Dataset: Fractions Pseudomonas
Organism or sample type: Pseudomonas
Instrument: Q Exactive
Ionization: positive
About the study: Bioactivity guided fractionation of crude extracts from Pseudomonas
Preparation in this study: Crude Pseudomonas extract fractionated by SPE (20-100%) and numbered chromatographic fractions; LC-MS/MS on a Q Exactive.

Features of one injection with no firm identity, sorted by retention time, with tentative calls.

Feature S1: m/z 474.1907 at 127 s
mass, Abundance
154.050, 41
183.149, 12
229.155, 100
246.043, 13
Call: Tentative composition C20H32N3O8S+.
Annotated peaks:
154.050: C7H8NO3+
183.149: C10H19N2O+
229.155: C11H21N2O3+
246.043: C9H12NO5S+

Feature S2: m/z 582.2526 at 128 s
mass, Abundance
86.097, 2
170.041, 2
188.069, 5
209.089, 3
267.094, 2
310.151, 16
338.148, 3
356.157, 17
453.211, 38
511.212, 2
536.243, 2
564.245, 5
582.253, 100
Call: Likely CC(N)C(=O)N1CCCC1C(=O)NC(Cc1ccccc1)C(=O)N1CCCC1C(=O)NC(CCC(=O)O)C(=O)O or a close isomer (C27H37N5O8, [M+Na]+).
Structure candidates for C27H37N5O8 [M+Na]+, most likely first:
CC(N)C(=O)N1CCCC1C(=O)NC(Cc1ccccc1)C(=O)N1CCCC1C(=O)NC(CCC(=O)O)C(=O)O (74%)
something else (26%)
Annotated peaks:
86.097: C5H12N+
188.069: C9H11NNaO2+
209.089: C8H14N2NaO3+
338.148: C17H21N3NaO3+
453.211: C22H30N4NaO5+
564.245: C27H35N5NaO7+ (H2O lost)
582.253: C27H37N5NaO8+ precursor

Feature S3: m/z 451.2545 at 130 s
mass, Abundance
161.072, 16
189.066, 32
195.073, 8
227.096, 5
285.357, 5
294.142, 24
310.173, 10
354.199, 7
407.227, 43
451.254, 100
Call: Tentative composition C20H36N4NaO6+. This ion alone may not settle the call.
Annotated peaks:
161.072: C9H9N2O+
189.066: C10H9N2O2+
294.142: C12H21N3NaO4+
310.173: C13H25N3NaO4+
354.199: C15H29N3NaO5+ (C5H7NO lost)
451.254: C20H36N4NaO6+ precursor

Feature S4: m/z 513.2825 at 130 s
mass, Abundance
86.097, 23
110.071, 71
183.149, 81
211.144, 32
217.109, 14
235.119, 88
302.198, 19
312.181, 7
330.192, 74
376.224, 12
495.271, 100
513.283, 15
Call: Likely formula C26H36N6O5 ([M+H]+, ion C26H37N6O5+). Likely class: Polypeptides.
Structure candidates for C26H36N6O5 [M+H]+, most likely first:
CC(C)CC(NC(=O)C1CCCN1C(=O)C(N)Cc1cnc[nH]1)C(=O)NC(Cc1ccccc1)C(=O)O (in silico) (5%)
CCC(C)C(NC(=O)C1CCCN1C(=O)C(N)Cc1cnc[nH]1)C(=O)NC(Cc1ccccc1)C(=O)O (in silico) (4%)
CC(C)CC(N)C(=O)N1CCCC1C(=O)NC(Cc1cnc[nH]1)C(=O)NC(Cc1ccccc1)C(=O)O (in silico) (3%)
something else (88%)
Annotated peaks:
86.097: C5H12N+
110.071: C5H8N3+
183.149: C10H19N2O+
211.144: C11H19N2O2+
217.109: C11H13N4O+
235.119: C11H15N4O2+
302.198: C16H24N5O+
330.192: C17H24N5O2+
376.224: C20H30N3O4+
495.271: C26H35N6O4+ (H2O lost)
513.283: C26H37N6O5+ precursor

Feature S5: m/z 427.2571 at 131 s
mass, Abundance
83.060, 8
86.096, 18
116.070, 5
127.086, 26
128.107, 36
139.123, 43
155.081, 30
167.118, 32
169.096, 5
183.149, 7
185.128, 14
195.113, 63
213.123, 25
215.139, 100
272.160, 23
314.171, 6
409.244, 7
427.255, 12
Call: Likely formula C20H34N4O6 ([M+H]+, ion C20H35N4O6+).
Annotated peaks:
83.060: C4H7N2+
86.096: C5H12N+
116.070: C5H10NO2+
127.086: C6H11N2O+
128.107: C7H14NO+
139.123: C8H15N2+
155.081: C7H11N2O2+
167.118: C9H15N2O+
169.096: C8H13N2O2+
183.149: C10H19N2O+
185.128: C9H17N2O2+
195.113: C10H15N2O2+
213.123: C10H17N2O3+
215.139: C10H19N2O3+
272.160: C12H22N3O4+
314.171: C14H24N3O5+
409.244: C20H33N4O5+ (H2O lost)
427.255: C20H35N4O6+ precursor

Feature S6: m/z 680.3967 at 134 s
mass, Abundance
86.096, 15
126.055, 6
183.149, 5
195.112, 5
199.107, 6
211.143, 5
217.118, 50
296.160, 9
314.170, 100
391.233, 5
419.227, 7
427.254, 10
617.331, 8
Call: Low-mass fragments fit 126.055 C6H8NO2+, 86.096 C5H12N+.

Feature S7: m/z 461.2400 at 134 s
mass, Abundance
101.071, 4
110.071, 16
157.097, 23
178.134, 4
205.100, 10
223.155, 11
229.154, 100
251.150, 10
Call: Tentative composition C23H33N4O6+. A better scan would help confirm this.
Annotated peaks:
101.071: C4H9N2O+
110.071: C5H8N3+
157.097: C7H13N2O2+
178.134: C10H16N3+
205.100: C16H13+
223.155: C11H19N4O+
229.154: C11H21N2O3+

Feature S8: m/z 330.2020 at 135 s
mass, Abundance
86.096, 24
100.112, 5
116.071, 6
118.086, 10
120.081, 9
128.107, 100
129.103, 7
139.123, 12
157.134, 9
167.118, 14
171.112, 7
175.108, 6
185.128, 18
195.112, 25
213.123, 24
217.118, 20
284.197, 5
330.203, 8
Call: Likely formula C15H27N3O5 ([M+H]+, ion C15H28N3O5+). Likely class: Carboxylic acids and derivatives.
Annotated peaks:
86.096: C5H12N+
100.112: C6H14N+
116.071: C5H10NO2+
118.086: C5H12NO2+
120.081: C8H10N+
128.107: C7H14NO+
129.103: C6H13N2O+
139.123: C8H15N2+
157.134: C8H17N2O+
167.118: C9H15N2O+
171.112: C8H15N2O2+
175.108: C7H15N2O3+
185.128: C9H17N2O2+
195.112: C10H15N2O2+
213.123: C10H17N2O3+
217.118: C9H17N2O4+
284.197: C14H26N3O3+ (CH2O2 lost)
330.203: C15H28N3O5+ precursor
